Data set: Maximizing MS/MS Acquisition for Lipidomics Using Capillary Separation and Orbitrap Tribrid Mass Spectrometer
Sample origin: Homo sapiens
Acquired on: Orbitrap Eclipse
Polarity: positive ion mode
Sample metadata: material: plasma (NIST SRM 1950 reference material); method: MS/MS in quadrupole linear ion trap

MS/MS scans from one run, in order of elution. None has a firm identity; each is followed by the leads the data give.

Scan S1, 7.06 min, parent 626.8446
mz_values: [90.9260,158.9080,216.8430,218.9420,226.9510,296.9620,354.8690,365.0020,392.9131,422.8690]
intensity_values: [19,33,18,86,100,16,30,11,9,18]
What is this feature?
Likely inorganic or metal-containing ion.

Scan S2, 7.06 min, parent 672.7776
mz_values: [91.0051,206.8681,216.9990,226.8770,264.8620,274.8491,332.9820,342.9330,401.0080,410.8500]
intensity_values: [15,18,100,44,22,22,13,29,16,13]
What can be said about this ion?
Likely inorganic or metal-containing ion.

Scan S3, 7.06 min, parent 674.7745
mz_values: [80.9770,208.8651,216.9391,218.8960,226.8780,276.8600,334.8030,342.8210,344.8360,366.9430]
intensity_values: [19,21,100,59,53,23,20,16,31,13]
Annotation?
Likely inorganic or metal-containing ion.

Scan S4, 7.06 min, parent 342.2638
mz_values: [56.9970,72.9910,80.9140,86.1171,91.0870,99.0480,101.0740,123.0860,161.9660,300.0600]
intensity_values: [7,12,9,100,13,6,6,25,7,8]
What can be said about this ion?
Composition C19H36NO4+; not identified further. A better scan would help confirm this. Some main peaks are unassigned, so the spectrum may be mixed.

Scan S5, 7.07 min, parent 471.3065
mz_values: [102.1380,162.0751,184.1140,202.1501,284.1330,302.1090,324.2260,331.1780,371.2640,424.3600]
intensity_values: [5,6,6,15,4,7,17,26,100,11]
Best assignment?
Tentative composition C24H43N2O7+. A better scan would help confirm this.

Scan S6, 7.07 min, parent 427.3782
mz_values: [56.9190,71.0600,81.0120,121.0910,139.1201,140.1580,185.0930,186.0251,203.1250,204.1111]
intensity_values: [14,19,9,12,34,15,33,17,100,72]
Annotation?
Composition C26H51O4+; not identified further. A better scan would help confirm this. Some main peaks are unassigned, so the spectrum may be mixed.

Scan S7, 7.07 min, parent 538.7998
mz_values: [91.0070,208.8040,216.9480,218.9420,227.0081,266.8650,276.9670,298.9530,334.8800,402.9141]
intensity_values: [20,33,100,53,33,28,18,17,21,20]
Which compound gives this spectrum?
Likely inorganic or metal-containing ion.

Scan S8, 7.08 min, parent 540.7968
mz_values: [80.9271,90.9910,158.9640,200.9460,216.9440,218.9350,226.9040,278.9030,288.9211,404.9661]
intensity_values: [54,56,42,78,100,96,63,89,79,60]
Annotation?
Likely inorganic or metal-containing ion.

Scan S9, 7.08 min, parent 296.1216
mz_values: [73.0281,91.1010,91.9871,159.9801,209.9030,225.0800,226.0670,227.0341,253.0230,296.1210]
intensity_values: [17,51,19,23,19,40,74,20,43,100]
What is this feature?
Tentative composition C17H18N3S+. A better scan would help confirm this. Some main peaks are unassigned, so the spectrum may be mixed.

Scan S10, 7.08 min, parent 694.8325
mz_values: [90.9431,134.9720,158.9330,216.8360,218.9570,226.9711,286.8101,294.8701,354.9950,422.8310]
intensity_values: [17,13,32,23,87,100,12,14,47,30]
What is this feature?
Likely inorganic or metal-containing ion.

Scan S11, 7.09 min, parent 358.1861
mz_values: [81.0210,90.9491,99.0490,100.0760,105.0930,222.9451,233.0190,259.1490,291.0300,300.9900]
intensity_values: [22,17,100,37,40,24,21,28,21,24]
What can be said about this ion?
Composition C17H28NO7+; not identified further. A better scan would help confirm this. Some main peaks are unassigned, so the spectrum may be mixed.

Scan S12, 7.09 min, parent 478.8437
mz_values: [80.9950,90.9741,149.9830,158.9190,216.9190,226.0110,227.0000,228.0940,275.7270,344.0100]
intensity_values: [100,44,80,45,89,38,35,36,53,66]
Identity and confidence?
Likely inorganic or metal-containing ion. A better scan would help confirm this.

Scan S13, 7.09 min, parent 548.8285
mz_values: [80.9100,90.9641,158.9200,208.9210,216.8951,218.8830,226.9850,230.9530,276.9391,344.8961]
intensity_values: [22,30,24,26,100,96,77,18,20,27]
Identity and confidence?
Likely inorganic or metal-containing ion.

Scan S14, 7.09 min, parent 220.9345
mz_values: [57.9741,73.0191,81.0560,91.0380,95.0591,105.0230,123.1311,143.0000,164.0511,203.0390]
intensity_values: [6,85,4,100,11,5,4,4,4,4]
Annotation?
Likely siloxane background ion. A better scan would help confirm this.

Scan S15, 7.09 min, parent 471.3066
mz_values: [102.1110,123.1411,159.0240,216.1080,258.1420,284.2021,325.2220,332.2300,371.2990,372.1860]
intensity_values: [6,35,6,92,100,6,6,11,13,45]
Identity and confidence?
Tentative composition C24H43N2O7+. A better scan would help confirm this.

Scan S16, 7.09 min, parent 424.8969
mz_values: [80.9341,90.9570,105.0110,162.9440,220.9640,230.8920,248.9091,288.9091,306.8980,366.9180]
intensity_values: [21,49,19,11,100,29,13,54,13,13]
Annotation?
Likely inorganic or metal-containing ion.

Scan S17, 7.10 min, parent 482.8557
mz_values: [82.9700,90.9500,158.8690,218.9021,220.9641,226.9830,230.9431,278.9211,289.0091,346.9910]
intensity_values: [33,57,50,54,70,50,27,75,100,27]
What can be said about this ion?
Likely inorganic or metal-containing ion.

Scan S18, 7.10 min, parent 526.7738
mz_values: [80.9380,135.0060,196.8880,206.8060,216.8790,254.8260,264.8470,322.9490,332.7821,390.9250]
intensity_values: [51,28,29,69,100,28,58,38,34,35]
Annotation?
Likely inorganic or metal-containing ion.

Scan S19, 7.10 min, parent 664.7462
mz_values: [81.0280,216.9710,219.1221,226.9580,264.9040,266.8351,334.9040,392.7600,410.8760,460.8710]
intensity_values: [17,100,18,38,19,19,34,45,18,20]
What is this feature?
Likely inorganic or metal-containing ion.

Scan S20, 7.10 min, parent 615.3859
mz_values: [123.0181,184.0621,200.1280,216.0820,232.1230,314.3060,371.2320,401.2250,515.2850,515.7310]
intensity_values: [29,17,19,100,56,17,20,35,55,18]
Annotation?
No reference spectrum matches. No confident formula.

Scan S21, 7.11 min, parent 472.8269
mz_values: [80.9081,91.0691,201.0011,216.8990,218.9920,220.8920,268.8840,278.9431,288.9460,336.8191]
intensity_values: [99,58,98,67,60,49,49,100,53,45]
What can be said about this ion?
Likely inorganic or metal-containing ion.

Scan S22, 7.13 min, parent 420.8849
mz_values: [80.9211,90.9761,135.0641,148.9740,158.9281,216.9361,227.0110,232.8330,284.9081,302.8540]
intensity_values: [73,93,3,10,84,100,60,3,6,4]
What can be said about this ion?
Likely inorganic or metal-containing ion.

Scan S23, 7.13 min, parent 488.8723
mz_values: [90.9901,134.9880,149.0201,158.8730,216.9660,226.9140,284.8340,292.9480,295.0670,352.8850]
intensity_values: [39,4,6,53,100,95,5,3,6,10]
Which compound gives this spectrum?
Likely inorganic or metal-containing ion.

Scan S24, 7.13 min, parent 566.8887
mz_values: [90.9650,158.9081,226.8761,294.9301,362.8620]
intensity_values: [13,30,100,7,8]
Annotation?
Likely inorganic or metal-containing ion.

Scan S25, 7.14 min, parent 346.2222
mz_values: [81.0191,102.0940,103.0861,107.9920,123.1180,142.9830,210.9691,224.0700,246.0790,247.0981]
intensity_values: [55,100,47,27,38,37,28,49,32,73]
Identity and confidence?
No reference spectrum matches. No confident formula.

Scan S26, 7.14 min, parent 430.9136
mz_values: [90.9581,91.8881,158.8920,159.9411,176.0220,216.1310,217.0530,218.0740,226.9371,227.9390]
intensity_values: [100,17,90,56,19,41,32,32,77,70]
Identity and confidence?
Probably not a sample metabolite as such: salt cluster ion, C6H6O12Na7+. A better scan would help confirm this.

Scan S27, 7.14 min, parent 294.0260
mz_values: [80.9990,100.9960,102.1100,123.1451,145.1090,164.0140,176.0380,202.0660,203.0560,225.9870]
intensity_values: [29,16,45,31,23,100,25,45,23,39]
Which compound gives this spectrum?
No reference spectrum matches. No confident formula.

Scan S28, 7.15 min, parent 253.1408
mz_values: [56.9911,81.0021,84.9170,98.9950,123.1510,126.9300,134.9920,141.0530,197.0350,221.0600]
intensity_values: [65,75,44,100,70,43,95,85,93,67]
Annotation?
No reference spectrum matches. No confident formula.

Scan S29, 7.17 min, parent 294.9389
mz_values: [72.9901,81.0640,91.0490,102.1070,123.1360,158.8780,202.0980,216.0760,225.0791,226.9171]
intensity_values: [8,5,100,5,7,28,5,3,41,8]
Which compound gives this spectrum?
Probably not a sample metabolite as such: salt cluster ion, C4O4F6Na3+. A better scan would help confirm this.

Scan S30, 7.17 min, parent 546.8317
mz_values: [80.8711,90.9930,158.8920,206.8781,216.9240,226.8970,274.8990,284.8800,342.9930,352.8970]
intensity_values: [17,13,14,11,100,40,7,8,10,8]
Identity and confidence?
Likely inorganic or metal-containing ion.

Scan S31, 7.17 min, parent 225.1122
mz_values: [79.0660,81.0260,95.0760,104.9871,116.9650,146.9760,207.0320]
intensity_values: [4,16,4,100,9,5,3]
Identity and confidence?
Composition C12H17O4+; not identified further. A better scan would help confirm this. Some main peaks are unassigned, so the spectrum may be mixed.

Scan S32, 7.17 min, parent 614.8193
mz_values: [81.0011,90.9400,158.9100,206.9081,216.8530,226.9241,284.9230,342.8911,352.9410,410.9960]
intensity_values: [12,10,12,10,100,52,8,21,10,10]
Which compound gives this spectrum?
Likely inorganic or metal-containing ion.

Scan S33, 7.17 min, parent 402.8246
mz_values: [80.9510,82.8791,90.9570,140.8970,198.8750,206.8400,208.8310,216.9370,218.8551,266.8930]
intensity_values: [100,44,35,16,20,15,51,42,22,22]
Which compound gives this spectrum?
Likely inorganic or metal-containing ion.

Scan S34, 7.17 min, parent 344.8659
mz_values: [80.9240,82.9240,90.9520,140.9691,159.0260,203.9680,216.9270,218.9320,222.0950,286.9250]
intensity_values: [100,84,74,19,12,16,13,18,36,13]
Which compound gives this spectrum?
Likely inorganic or metal-containing ion. A better scan would help confirm this.
